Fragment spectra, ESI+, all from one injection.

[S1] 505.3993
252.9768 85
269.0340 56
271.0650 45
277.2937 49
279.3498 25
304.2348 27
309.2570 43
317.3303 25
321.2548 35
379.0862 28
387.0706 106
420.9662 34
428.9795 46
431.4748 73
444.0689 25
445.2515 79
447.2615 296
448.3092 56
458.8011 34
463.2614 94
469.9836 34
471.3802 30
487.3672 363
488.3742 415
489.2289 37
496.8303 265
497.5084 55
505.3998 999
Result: Best ion formula, uncertain: C30H53N2O4+. RT 28.7 min.

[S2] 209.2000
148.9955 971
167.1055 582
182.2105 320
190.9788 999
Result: Best ion formula, uncertain: C13H25N2+. A better scan would help confirm this. Some main peaks are unassigned, so the spectrum may be mixed. RT 28.6 min.

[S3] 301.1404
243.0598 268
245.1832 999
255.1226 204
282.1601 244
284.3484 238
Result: Ion formula C16H22NaO4+; adduct and structure open. This ion alone may not settle the call. RT 28.7 min.

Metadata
MS platform: LTQ Velos ETD
This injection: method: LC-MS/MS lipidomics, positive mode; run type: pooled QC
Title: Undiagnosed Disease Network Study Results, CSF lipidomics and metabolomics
